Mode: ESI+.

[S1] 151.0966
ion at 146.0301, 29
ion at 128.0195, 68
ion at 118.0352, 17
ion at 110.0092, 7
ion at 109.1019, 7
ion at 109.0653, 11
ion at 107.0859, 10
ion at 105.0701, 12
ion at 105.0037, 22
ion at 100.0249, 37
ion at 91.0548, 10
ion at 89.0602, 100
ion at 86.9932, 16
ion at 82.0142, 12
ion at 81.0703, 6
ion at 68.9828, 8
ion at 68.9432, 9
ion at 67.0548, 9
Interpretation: [M+H]+ of C6H14O4, probably Triethylene glycol, OCCOCCOCCO. Some main peaks are unassigned, so the spectrum may be mixed. RT 4.4 min.

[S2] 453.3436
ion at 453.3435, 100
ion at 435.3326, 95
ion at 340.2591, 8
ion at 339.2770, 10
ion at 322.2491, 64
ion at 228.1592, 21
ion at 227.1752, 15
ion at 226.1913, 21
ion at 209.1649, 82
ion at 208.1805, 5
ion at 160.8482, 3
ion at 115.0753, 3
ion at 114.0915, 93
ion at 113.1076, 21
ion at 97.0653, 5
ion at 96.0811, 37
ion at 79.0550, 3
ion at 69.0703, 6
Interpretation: Composition C24H45N4O4+; not identified further. Estimated probability 0.99. RT 3.8 min.

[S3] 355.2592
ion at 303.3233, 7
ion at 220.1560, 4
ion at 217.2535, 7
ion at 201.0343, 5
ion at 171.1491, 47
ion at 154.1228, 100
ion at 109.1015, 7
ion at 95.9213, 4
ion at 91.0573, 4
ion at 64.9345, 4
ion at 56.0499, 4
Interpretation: Fragment formulas: 171.1491 C9H19N2O+, 154.1228 C9H16NO+. Best ion formula, uncertain: C19H35N2O4+. Estimated probability 0.84. RT 5.5 min.

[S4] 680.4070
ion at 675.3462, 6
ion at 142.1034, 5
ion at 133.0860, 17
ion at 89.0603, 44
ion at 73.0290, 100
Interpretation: C29H62NO16+; most likely C29H58O16 as [M+NH4]+. No structure assigned. This scan alone may not settle the call. Estimated probability 0.84. RT 4.6 min.
Possible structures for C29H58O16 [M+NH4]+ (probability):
O=COCCOCCOCCOCCOCCOCCOCCOCCOCCOCCOCCOCCOCCOCCO (in silico) 0.14
O=C(O)CCOCCOCCOCCOCCOCCOCCOCCOCCOCCOCCOCCOCCOCCO 0.06
COC(=O)COCCOCCOCCOCCOCCOCCOCCOCCOCCOCCOCCOCCOCCO 0.03
none of these 0.77

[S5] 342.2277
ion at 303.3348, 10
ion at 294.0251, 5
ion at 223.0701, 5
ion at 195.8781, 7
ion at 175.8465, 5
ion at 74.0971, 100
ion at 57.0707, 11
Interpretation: Best ion formula, uncertain: C18H32NO5+. Estimated probability 0.86. RT 5.4 min.

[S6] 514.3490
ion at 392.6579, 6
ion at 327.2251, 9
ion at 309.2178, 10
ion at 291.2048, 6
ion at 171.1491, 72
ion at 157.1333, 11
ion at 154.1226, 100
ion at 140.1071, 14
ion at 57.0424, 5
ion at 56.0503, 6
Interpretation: Fragments with one fitting formula: 154.1226 C9H16NO+, 140.1071 C8H14NO+. No confident formula. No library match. RT 5.8 min.

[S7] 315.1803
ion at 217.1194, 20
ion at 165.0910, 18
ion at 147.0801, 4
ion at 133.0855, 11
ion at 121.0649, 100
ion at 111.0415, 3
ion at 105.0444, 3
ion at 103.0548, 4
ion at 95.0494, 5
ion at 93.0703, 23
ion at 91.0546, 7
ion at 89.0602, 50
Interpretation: [M+H]+ of C16H26O6, probably 2-[2-[2-[2-(2-phenoxyethoxy)ethoxy]ethoxy]ethoxy]ethanol, OCCOCCOCCOCCOCCOc1ccccc1. Estimated probability 0.72. RT 5.7 min.
Possible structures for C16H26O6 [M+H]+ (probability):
2-[2-[2-[2-(2-phenoxyethoxy)ethoxy]ethoxy]ethoxy]ethanol, OCCOCCOCCOCCOCCOc1ccccc1 0.72
none of these 0.28

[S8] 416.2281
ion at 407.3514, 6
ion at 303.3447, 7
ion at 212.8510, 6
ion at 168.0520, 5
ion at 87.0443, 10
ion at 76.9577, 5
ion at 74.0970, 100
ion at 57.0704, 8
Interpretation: Best ion formula, uncertain: C20H34NO8+. Estimated probability 0.83. RT 4.6 min.

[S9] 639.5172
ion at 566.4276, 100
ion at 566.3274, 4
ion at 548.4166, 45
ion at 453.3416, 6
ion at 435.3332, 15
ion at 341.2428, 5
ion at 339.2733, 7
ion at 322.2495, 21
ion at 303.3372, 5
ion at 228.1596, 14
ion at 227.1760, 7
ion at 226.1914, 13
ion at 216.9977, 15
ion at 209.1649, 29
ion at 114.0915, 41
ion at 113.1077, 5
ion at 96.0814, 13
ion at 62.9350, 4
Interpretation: Fragments with one fitting formula: 114.0915 C6H12NO+, 113.1077 C6H13N2+, 96.0814 C6H10N+. No confident formula. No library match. RT 4.3 min.

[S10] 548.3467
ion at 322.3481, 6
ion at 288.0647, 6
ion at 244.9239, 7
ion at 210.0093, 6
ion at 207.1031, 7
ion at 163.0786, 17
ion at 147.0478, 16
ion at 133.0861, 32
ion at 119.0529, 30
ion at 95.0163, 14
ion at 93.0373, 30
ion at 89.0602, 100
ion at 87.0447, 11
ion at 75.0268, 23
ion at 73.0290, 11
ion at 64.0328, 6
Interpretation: Fragments with one fitting formula: 133.0861 C6H13O3+, 89.0602 C4H9O2+, 87.0447 C4H7O2+, 73.0290 C3H5O2+. Possible markers: 133.0861 (polyethylene glycol unit), 89.0602 (polyethylene glycol unit). No confident formula. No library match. RT 5.4 min.

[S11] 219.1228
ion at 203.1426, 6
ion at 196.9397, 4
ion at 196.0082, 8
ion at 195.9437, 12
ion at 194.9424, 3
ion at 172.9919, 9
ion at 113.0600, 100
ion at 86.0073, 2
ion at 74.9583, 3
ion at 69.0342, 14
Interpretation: C10H19O5+; most likely C10H18O5 as [M+H]+. No structure assigned. This spectrum alone may not be enough to confirm it. Estimated probability 0.70. RT 3.8 min.

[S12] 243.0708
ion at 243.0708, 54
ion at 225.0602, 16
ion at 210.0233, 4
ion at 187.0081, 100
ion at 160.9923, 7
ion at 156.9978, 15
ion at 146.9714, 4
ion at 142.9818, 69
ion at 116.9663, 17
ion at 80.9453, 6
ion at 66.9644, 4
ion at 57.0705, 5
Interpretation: Neutral losses: H2O to 225.0602, C4H8 to 187.0081. No confident formula. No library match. RT 4.0 min.

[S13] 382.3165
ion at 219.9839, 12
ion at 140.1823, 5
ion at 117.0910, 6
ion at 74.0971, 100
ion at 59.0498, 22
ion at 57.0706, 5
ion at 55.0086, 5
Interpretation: Fragments with one fitting formula: 117.0910 C6H13O2+, 74.0971 C4H12N+, 59.0498 C3H7O+. No confident formula. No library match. RT 4.6 min.

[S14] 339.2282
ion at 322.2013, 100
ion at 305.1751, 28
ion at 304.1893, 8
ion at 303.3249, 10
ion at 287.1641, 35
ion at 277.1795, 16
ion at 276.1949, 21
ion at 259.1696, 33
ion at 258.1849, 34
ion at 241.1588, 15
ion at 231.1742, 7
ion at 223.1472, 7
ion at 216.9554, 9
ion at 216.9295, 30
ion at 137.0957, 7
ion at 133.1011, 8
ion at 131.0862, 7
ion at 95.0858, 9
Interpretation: Composition C18H31N2O4+; not identified further. RT 5.3 min.

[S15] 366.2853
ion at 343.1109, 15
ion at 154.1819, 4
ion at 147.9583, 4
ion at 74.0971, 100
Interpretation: Best ion formula, uncertain: C18H40NO6+. Estimated probability 0.65. RT 5.3 min.

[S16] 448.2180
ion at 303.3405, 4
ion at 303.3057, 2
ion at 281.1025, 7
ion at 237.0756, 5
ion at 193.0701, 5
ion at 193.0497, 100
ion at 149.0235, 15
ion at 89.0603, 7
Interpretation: Peaks explained: 193.0497 C10H9O4+, 149.0235 C8H5O3+. [M+NH4]+ of C20H30O10; a weak lead is O=C(OCCOCCOCCO)c1ccc(C(=O)OCCOCCOCCO)cc1 or something close to it. Estimated probability 0.51. RT 5.0 min.
Possible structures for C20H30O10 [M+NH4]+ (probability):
O=C(OCCOCCOCCO)c1ccc(C(=O)OCCOCCOCCO)cc1 0.18
O=C(OCCOCCOCCO)c1ccccc1C(=O)OCCOCCOCCO 0.15
none of these 0.67

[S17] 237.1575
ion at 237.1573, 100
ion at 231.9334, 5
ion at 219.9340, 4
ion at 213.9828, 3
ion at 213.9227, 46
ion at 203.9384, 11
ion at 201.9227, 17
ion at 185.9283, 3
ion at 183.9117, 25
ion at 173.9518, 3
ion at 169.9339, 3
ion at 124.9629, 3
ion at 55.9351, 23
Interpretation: Composition C11H22N2NaO2+; not identified further. This ion alone may not settle the call. Some main peaks are unassigned, so the spectrum may be mixed. RT 3.9 min.

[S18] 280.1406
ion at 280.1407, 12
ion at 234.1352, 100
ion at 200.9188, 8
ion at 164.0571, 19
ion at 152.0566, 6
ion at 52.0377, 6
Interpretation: Neutral losses: CH2O2 to 234.1352. C12H18N5O3+; most likely C12H17N5O3 as [M+H]+. No structure assigned. Estimated probability 0.86. RT 4.0 min.

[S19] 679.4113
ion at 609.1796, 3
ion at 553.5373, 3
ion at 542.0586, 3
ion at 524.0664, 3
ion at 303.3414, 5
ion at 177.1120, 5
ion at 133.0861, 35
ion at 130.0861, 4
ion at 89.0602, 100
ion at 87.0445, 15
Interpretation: [M+H]+ of C30H62O16, probably HO-PEG15-OH, OCCOCCOCCOCCOCCOCCOCCOCCOCCOCCOCCOCCOCCOCCOCCO. Estimated probability 0.85. RT 4.2 min.
Possible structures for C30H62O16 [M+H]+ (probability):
HO-PEG15-OH, OCCOCCOCCOCCOCCOCCOCCOCCOCCOCCOCCOCCOCCOCCOCCO 0.85
none of these 0.15

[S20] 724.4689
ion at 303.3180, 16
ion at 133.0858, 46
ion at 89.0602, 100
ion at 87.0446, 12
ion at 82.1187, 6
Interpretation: Fragments with one fitting formula: 133.0858 C6H13O3+, 89.0602 C4H9O2+, 87.0446 C4H7O2+. Possible markers: 133.0858 (polyethylene glycol unit), 89.0602 (polyethylene glycol unit). Tentative formulas, best first: C36H72NO9P2+ (91% of fragment height). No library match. RT 4.2 min.

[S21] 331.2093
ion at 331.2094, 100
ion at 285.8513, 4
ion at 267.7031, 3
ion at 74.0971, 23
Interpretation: Composition C15H32NaO6+; not identified further. This ion alone may not settle the call. RT 4.7 min.

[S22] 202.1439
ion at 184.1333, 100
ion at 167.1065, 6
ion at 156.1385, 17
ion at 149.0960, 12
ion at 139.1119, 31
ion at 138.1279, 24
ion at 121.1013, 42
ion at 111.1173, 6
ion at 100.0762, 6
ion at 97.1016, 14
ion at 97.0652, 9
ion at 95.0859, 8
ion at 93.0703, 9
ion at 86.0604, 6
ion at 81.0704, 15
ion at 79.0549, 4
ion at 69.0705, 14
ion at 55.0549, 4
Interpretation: Neutral losses: H2O to 184.1333, CH2O2 to 156.1385, CH2O2 + H2O to 138.1279. [M+H]+ of C10H19NO3; best candidate, uncertain: 10-amino-10-oxodecanoic acid, NC(=O)CCCCCCCCC(=O)O. Estimated probability 0.62. RT 4.3 min.
Possible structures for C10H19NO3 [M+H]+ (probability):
10-amino-10-oxodecanoic acid, NC(=O)CCCCCCCCC(=O)O 0.62
8-amino-3,6-dimethyl-8-oxooctanoic acid, CC(CCC(C)CC(=O)O)CC(N)=O 0.08
none of these 0.30

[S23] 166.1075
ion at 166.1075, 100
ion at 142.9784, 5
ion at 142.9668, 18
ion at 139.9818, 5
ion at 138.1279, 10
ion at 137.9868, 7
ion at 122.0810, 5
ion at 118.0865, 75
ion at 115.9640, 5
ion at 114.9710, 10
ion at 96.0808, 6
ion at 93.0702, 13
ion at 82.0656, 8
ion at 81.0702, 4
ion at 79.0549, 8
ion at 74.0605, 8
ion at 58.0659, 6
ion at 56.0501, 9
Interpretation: Composition C6H16NO4+; not identified further. This scan alone may not settle the call. Estimated probability 0.98. RT 4.2 min.
Possible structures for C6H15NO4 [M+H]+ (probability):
2-hydroxy-N,N-bis(2-hydroxyethyl)ethanamine oxide, [O-][N+](CCO)(CCO)CCO 0.40
none of these 0.60

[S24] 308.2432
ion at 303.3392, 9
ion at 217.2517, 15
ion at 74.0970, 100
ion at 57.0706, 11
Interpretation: Best ion formula, uncertain: C15H34NO5+. Estimated probability 0.62. RT 4.2 min.

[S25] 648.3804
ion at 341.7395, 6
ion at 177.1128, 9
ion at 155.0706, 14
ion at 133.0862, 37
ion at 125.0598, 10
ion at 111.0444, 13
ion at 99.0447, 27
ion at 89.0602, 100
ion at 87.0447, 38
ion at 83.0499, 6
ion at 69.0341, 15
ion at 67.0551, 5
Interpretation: C28H58NO15+; most likely C28H54O15 as [M+NH4]+. No structure assigned. Estimated probability 0.81. RT 3.9 min.

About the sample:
Mass spectrometer: Q Exactive HF
Study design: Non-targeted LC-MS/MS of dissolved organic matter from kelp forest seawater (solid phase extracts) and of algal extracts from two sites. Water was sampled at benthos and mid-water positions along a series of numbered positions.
Sample metadata: run type: blank
Title: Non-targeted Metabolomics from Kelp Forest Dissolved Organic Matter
